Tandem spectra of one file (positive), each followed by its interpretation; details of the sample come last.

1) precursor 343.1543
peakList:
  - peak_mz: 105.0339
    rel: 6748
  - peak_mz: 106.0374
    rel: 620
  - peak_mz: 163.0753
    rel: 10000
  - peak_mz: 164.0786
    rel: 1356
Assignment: Tentatively Di(propylene glycol) dibenzoate, CC(COCC(C)OC(=O)c1ccccc1)OC(=O)c1ccccc1 (C20H22O5, [M+H]+). Likely class: Benzene and substituted derivatives. Confidence 0.61. Elutes at 5.4 min.
Annotated peaks: 105.0339 = C7H5O+ | 163.0753 = C10H11O2+
Structure candidates for C20H22O5 [M+H]+, most likely first: Di(propylene glycol) dibenzoate, CC(COCC(C)OC(=O)c1ccccc1)OC(=O)c1ccccc1: 61% | 2-(2-benzoyloxypropoxy)propyl benzoate, CC(COC(=O)c1ccccc1)OCC(C)OC(=O)c1ccccc1: 11% | 3-(3-benzoyloxypropoxy)propyl benzoate, O=C(OCCCOCCCOC(=O)c1ccccc1)c1ccccc1: 10% | 2-(1-benzoyloxypropan-2-yloxy)propyl benzoate, CC(COC(=O)c1ccccc1)OC(C)COC(=O)c1ccccc1: 9% | none of these: 9%

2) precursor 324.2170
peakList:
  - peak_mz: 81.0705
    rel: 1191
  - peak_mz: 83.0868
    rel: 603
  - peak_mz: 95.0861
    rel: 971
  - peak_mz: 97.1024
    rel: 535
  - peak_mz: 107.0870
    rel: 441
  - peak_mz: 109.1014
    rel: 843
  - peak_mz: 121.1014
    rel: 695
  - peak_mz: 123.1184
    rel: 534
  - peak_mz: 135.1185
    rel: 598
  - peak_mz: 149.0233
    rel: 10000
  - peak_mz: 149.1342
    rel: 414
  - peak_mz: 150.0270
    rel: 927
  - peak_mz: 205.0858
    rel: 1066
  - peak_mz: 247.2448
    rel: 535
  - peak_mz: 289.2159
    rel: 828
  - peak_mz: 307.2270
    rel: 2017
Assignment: Likely formula C18H26O4 ([M+NH4]+, ion C18H30NO4+). Confidence 0.98. Elutes at 5.4 min.
Annotated peaks: 81.0705 = C6H9+ | 83.0868 = C6H11+ | 95.0861 = C7H11+ | 97.1024 = C7H13+ | 109.1014 = C8H13+ | 121.1014 = C9H13+ | 149.0233 = C8H5O3+
Structure candidates for C18H26O4 [M+NH4]+, most likely first: 1-O-butyl 2-O-hexyl benzene-1,2-dicarboxylate, CCCCCCOC(=O)c1ccccc1C(=O)OCCCC: 11% | none of these: 89%

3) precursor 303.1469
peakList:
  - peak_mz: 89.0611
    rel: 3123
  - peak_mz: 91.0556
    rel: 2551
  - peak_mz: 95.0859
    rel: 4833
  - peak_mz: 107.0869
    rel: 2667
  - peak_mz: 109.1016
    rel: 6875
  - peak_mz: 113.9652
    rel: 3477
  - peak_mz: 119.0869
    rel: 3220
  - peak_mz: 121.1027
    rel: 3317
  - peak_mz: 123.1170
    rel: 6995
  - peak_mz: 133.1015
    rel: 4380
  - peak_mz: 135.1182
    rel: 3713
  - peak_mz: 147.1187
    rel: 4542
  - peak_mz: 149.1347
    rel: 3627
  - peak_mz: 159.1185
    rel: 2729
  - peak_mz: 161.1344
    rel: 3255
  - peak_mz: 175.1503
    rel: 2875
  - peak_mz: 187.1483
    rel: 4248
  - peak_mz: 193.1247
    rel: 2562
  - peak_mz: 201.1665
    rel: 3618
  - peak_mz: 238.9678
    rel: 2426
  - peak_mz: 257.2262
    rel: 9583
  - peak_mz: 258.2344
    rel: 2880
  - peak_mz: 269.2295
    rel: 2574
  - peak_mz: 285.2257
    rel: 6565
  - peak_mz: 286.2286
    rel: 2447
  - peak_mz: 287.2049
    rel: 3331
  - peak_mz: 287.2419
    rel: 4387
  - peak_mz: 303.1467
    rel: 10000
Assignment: Low-mass fragments fit 133.1015 C10H13+, 123.1170 C9H15+, 109.1016 C8H13+, 95.0859 C7H11+. Elutes at 5.4 min.

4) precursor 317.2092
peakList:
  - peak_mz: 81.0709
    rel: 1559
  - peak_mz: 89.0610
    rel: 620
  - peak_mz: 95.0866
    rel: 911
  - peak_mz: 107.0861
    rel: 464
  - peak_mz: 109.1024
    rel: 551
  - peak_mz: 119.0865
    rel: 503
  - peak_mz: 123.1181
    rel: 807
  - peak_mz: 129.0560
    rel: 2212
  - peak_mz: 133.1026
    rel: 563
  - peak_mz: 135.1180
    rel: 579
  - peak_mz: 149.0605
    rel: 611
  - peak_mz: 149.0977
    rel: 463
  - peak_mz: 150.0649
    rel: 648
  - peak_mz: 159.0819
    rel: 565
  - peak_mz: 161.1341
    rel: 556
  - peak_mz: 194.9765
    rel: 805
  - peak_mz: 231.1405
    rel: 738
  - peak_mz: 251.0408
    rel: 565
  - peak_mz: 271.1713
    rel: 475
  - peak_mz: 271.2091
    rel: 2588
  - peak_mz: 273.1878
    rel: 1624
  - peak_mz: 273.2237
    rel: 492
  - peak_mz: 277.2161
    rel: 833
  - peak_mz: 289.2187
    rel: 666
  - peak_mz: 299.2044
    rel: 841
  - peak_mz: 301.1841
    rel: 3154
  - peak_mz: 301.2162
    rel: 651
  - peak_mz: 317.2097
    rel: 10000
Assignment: Ion formula probably C18H30NaO3+. A better scan would help confirm this. Elutes at 5.4 min.

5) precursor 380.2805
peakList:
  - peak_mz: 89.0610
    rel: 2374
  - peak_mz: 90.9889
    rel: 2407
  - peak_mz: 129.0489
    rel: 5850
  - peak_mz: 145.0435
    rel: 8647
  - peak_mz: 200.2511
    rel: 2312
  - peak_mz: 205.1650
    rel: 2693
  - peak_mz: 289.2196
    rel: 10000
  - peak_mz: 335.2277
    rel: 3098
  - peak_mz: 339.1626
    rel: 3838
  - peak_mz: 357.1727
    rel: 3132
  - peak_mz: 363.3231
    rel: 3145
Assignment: The ion is C22H38NO4+. A better scan would help confirm this. Some main peaks are unassigned, so the spectrum may be mixed. Elutes at 5.4 min.

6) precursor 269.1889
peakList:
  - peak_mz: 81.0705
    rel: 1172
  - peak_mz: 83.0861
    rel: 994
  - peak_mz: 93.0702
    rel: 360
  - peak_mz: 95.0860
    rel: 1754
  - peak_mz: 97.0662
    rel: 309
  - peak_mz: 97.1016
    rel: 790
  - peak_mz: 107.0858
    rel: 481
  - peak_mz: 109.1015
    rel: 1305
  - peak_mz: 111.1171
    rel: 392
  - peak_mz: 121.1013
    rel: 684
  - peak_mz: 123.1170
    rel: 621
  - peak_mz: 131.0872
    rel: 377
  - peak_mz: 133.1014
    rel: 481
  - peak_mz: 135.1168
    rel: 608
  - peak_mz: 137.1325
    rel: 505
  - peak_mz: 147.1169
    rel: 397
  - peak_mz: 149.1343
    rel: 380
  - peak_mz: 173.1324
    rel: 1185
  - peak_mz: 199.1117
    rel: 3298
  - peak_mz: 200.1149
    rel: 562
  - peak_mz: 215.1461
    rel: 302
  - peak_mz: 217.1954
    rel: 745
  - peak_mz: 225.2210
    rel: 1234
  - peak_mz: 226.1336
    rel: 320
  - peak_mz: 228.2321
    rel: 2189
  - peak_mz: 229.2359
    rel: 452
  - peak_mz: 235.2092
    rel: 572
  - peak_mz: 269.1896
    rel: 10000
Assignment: Ion formula probably C19H25O+. A better scan would help confirm this. Confidence 0.70. Elutes at 5.4 min.
Annotated peaks: 81.0705 = C6H9+ | 83.0861 = C6H11+ | 93.0702 = C7H9+ | 95.0860 = C7H11+ | 97.1016 = C7H13+ | 107.0858 = C8H11+ | 109.1015 = C8H13+ | 111.1171 = C8H15+ | 121.1013 = C9H13+ | 123.1170 = C9H15+ | 133.1014 = C10H13+ | 135.1168 = C10H15+ | 137.1325 = C10H17+ | 147.1169 = C11H15+ | 173.1324 = C13H17+ loss of C6H8O | 199.1117 = C14H15O+ loss of C5H10 | 269.1896 = C19H25O+ precursor

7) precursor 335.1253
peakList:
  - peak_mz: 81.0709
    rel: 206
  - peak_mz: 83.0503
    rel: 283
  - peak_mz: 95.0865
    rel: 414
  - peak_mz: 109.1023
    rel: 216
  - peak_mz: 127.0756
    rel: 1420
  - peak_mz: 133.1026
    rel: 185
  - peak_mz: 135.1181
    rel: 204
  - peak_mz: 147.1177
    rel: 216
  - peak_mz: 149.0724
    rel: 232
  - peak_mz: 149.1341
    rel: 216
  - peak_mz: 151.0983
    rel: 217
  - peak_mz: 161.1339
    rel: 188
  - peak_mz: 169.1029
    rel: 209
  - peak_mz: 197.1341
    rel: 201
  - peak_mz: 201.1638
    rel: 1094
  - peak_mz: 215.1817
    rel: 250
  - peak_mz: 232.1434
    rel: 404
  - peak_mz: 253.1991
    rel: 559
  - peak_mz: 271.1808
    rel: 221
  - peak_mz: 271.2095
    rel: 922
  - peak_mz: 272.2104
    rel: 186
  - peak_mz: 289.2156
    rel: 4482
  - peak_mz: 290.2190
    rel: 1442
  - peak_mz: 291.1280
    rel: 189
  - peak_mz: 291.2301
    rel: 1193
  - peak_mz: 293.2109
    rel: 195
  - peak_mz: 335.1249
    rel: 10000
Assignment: The ion is C19H20NaO4+. This ion alone may not settle the call. Elutes at 5.4 min.

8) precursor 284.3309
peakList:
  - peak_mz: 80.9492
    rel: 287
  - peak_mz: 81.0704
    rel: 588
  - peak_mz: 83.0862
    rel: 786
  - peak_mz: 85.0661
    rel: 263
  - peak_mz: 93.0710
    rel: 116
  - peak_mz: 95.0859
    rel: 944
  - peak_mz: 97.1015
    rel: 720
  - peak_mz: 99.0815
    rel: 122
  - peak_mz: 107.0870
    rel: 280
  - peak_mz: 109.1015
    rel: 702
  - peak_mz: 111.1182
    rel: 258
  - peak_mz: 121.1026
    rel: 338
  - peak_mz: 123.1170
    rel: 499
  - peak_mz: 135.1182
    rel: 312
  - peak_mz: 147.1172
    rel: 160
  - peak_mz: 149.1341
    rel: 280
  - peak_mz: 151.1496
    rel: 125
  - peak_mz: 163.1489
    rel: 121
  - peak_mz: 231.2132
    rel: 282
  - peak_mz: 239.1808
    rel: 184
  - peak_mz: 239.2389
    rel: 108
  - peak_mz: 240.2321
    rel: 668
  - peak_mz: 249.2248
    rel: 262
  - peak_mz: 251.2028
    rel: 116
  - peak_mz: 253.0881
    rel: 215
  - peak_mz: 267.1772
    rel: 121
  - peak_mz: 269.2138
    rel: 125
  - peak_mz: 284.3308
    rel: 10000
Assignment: Ion formula probably C19H42N+. This spectrum alone may not be enough to confirm it. Elutes at 5.4 min.

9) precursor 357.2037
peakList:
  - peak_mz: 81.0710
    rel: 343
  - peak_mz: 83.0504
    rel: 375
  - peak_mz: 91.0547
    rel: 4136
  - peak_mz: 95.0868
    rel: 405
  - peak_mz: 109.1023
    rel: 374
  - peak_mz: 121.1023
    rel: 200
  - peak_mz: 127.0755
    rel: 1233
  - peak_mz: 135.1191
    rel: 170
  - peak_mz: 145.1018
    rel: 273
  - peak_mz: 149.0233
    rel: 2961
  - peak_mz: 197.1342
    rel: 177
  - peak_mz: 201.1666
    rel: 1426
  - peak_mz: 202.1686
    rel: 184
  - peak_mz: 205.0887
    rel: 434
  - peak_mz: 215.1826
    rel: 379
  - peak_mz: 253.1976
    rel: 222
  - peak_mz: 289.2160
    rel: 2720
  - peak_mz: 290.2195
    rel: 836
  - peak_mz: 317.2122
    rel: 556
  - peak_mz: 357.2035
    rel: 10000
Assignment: Ion formula probably C20H30NaO4+. This ion alone may not settle the call. Confidence 0.88. Elutes at 5.4 min.
Annotated peaks: 81.0710 = C6H9+ | 83.0504 = C5H7O+ | 91.0547 = C7H7+ | 95.0868 = C7H11+ | 109.1023 = C8H13+ | 121.1023 = C9H13+ | 127.0755 = C7H11O2+ | 145.1018 = C11H13+ | 149.0233 = C8H5O3+ | 317.2122 = C20H29O3+ loss of HNaO | 357.2035 = C20H30NaO4+ precursor

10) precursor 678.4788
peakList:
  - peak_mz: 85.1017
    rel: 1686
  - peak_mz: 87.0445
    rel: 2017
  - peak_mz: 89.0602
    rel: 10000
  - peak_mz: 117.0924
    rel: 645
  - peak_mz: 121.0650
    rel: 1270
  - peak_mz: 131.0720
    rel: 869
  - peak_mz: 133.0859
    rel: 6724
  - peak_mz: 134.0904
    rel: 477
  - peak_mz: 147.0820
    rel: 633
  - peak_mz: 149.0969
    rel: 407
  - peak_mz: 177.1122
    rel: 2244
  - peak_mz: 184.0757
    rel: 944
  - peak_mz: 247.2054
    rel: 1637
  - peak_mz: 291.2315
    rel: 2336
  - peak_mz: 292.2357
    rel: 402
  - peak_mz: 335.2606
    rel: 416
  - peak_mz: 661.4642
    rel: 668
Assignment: Tentatively CCCCCCCCCc1ccc(OCCOCCOCCOCCOCCOCCOCCOCCOCCOCCO)cc1 or a related isomer (C35H64O11, [M+NH4]+). Confidence 0.52. Elutes at 5.4 min.
Annotated peaks: 85.1017 = C6H13+ | 87.0445 = C4H7O2+ | 89.0602 = C4H9O2+ | 117.0924 = C6H13O2+ | 121.0650 = C8H9O+ | 133.0859 = C6H13O3+ | 149.0969 = C10H13O+ | 177.1122 = C8H17O4+ | 184.0757 = C12H10NO+ | 247.2054 = C17H27O+ | 291.2315 = C19H31O2+ | 335.2606 = C21H35O3+
Structure candidates for C35H64O11 [M+NH4]+, most likely first: CCCCCCCCCc1ccc(OCCOCCOCCOCCOCCOCCOCCOCCOCCOCCO)cc1: 18% | CCCCCCC(C)(C)c1ccc(OCCOCCOCCOCCOCCOCCOCCOCCOCCOCCO)cc1: 14% | CC(C)CC(C)CC(C)c1ccc(OCCOCCOCCOCCOCCOCCOCCOCCOCCOCCO)cc1: 6% | none of these: 62%

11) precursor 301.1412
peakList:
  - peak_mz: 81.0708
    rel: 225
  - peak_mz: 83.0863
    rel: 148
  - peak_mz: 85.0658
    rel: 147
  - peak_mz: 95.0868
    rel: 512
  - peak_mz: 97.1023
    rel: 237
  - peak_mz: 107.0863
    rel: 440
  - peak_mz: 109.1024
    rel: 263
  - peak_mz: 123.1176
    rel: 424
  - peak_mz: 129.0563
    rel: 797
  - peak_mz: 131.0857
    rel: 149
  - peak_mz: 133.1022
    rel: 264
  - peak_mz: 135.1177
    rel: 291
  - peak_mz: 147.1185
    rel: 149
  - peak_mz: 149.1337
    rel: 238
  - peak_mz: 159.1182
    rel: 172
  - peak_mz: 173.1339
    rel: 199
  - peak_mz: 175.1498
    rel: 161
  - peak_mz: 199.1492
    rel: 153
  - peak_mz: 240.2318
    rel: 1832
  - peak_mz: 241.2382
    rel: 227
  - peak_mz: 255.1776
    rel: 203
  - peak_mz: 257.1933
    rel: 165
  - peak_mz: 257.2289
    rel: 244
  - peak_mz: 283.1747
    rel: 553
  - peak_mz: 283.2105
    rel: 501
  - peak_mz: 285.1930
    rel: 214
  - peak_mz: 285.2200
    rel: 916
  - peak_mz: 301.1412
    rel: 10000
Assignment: Ion formula probably C16H22NaO4+. A better scan would help confirm this. Elutes at 5.4 min.

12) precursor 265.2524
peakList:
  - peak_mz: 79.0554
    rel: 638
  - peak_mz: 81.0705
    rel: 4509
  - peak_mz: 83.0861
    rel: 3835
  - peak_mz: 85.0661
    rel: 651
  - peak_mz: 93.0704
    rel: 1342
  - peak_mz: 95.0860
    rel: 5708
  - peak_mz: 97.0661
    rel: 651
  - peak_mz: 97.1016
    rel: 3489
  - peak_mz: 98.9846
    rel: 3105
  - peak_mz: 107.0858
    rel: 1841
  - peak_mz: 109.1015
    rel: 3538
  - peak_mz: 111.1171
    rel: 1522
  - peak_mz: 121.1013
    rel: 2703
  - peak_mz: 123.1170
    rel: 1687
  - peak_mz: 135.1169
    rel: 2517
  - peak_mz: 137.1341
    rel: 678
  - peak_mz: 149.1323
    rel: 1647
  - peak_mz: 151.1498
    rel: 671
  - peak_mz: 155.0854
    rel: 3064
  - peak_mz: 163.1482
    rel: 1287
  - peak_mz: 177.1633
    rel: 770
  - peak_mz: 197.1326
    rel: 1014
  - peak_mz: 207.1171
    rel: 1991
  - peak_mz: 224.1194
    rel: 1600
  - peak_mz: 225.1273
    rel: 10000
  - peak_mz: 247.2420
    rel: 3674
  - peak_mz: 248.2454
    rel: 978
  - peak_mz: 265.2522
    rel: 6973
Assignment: The ion is C18H33O+. Confidence 1.00. Elutes at 5.4 min.
Annotated peaks: 79.0554 = C6H7+ | 81.0705 = C6H9+ | 83.0861 = C6H11+ | 85.0661 = C5H9O+ | 93.0704 = C7H9+ | 95.0860 = C7H11+ | 97.0661 = C6H9O+ | 97.1016 = C7H13+ | 107.0858 = C8H11+ | 109.1015 = C8H13+ | 111.1171 = C8H15+ | 121.1013 = C9H13+ | 123.1170 = C9H15+ | 135.1169 = C10H15+ | 149.1323 = C11H17+ | 163.1482 = C12H19+ | 247.2420 = C18H31+ loss of H2O | 265.2522 = C18H33O+ precursor

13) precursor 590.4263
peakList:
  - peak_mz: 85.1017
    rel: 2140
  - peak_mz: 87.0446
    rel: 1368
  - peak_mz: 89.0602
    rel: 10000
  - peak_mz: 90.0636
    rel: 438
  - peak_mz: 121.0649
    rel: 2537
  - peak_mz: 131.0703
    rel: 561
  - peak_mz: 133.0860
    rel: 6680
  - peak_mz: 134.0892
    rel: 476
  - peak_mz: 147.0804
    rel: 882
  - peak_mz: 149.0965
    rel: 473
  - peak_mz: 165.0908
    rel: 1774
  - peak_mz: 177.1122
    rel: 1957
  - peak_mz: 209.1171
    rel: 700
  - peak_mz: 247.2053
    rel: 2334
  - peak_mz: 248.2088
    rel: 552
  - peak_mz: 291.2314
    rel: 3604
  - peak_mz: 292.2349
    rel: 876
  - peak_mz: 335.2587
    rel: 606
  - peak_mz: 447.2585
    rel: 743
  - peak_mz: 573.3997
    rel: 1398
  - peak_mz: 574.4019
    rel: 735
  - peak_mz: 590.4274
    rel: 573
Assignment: Tentatively CCCCCCCCCc1ccc(OCCOCCOCCOCCOCCOCCOCCOCCO)cc1 or a related isomer (C31H56O9, [M+NH4]+). Likely class: Phenol ethers. Confidence 0.52. Elutes at 5.4 min.
Annotated peaks: 85.1017 = C6H13+ | 87.0446 = C4H7O2+ | 121.0649 = C8H9O+ | 131.0703 = C6H11O3+ | 147.0804 = C10H11O+ | 149.0965 = C10H13O+ | 165.0908 = C10H13O2+ | 209.1171 = C12H17O3+ | 447.2585 = C22H39O9+ | 573.3997 = C31H57O9+ loss of NH3 | 590.4274 = C31H60NO9+ precursor
Structure candidates for C31H56O9 [M+NH4]+, most likely first: CCCCCCCCCc1ccc(OCCOCCOCCOCCOCCOCCOCCOCCO)cc1: 30% | CCCCCCC(C)(C)c1ccc(OCCOCCOCCOCCOCCOCCOCCOCCO)cc1: 20% | none of these: 50%

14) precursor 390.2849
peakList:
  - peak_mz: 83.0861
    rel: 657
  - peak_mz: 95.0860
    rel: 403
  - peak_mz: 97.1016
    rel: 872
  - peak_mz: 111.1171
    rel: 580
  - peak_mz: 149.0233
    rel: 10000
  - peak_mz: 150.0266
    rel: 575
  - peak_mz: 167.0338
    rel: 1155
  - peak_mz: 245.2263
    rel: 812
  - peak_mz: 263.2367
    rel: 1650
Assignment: Likely formula C20H36O6 ([M+NH4]+, ion C20H40NO6+). A better scan would help confirm this. Confidence 0.89. Elutes at 5.4 min.
Annotated peaks: 83.0861 = C6H11+ | 95.0860 = C7H11+ | 97.1016 = C7H13+ | 111.1171 = C8H15+ | 149.0233 = C8H5O3+ | 167.0338 = C8H7O4+ | 245.2263 = C18H29+ | 263.2367 = C18H31O+

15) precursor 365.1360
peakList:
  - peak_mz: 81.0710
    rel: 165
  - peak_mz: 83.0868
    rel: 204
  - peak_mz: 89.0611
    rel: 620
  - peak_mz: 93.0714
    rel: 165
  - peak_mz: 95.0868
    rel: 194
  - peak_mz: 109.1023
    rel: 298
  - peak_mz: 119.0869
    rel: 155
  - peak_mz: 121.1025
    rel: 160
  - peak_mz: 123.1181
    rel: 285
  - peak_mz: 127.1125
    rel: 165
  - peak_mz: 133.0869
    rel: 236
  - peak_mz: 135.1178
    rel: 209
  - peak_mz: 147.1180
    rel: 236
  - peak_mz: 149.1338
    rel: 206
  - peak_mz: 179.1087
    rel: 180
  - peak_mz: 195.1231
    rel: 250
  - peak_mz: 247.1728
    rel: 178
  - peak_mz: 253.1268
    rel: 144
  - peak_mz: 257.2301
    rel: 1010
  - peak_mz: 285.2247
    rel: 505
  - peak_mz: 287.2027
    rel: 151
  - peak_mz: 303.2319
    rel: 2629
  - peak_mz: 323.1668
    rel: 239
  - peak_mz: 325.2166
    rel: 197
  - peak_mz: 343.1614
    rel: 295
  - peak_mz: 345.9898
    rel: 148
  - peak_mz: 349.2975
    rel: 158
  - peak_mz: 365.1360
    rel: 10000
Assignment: The ion is C20H22NaO5+. A better scan would help confirm this. Elutes at 5.4 min.

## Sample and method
MS platform: Orbitrap (Q-Exactive)
Study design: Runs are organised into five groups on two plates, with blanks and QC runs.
Sample metadata: run type: blank
Accession: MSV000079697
